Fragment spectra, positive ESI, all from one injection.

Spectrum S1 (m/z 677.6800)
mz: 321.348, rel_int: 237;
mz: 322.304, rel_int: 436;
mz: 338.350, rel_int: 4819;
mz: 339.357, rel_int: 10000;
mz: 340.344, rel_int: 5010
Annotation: Tentative composition C44H87N2O2+. What was isolated is the M+2 isotope of that ion. It comes off at 833 s.

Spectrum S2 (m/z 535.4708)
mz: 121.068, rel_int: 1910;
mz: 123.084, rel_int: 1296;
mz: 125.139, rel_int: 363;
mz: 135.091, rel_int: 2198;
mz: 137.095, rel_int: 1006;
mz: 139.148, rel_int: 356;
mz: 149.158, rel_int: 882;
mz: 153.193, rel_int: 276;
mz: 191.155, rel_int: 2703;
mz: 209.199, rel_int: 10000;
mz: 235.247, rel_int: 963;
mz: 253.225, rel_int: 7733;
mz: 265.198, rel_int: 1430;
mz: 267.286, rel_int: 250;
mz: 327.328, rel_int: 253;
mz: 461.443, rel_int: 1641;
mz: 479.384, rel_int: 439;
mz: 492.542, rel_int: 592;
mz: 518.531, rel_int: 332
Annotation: The ion is C34H63O4+. This scan alone may not settle the call. It comes off at 828 s.

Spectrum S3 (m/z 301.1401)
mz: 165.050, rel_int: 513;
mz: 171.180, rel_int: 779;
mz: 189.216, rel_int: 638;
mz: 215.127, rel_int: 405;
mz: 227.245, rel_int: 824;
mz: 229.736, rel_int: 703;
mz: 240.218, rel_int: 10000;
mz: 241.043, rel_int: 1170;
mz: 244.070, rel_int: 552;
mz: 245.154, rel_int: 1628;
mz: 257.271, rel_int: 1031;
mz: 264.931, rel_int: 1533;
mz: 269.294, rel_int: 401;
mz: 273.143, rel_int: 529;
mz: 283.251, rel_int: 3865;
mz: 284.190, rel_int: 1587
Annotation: The ion is C16H22NaO4+. Another ion of the same compound would help confirm this. It comes off at 824 s.

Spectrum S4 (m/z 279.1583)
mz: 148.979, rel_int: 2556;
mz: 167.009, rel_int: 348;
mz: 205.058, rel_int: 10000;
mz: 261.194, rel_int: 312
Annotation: Tentative composition C16H23O4+. Much of the strong signal is not assigned to this ion. It comes off at 830 s.

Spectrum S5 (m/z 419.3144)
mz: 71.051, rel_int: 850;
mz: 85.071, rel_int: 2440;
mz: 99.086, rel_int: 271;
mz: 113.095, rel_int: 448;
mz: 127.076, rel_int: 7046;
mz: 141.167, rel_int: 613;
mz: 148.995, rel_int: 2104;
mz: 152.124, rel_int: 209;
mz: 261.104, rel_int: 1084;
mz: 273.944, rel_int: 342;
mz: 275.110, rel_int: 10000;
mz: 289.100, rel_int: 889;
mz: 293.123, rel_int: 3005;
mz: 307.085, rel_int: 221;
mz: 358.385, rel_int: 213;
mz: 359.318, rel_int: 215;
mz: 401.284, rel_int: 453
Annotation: The ion is C26H43O4+. This scan alone may not settle the call. Much of the strong signal is not assigned to this ion. It comes off at 826 s.

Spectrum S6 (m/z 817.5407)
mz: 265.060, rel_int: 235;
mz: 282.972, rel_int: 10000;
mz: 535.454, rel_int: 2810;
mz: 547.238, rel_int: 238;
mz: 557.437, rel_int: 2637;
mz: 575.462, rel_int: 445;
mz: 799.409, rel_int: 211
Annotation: Tentative composition C48H73N4O7+. Another ion of the same compound would help confirm this. Much of the strong signal is not assigned to this ion. It comes off at 825 s.

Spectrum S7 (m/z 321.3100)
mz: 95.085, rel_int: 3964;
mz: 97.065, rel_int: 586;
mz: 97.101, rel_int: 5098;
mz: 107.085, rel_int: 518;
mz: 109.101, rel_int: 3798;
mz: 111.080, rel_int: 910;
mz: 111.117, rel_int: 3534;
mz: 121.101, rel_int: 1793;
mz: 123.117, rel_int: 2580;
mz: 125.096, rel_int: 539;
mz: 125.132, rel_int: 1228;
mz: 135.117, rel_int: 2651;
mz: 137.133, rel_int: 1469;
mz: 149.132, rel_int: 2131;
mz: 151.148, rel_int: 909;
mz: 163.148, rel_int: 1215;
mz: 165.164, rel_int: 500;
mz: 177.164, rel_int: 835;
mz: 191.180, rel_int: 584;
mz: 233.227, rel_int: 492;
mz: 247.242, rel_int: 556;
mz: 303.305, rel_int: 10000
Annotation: Small ions: 121.101 C9H13+, 111.117 C8H15+, 111.080 C7H11O+, 109.101 C8H13+, 107.085 C8H11+, 97.101 C7H13+, 97.065 C6H9O+, 95.085 C7H11+. It comes off at 828 s.

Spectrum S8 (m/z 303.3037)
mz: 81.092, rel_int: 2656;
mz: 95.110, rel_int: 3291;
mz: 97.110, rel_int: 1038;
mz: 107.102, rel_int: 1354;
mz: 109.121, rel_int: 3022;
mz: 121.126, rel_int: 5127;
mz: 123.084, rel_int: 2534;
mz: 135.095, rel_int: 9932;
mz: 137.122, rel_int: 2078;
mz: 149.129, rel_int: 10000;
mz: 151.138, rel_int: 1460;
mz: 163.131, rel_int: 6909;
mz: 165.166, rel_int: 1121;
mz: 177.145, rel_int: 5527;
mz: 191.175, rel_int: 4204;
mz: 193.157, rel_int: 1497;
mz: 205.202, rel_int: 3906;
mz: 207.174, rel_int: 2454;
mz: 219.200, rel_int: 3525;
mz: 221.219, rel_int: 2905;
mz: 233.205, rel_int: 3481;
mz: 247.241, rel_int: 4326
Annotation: The ion is C22H39+. This scan alone may not settle the call. Much of the strong signal is not assigned to this ion. It comes off at 831 s.

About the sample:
Acquired on: LTQ Velos ETD
Study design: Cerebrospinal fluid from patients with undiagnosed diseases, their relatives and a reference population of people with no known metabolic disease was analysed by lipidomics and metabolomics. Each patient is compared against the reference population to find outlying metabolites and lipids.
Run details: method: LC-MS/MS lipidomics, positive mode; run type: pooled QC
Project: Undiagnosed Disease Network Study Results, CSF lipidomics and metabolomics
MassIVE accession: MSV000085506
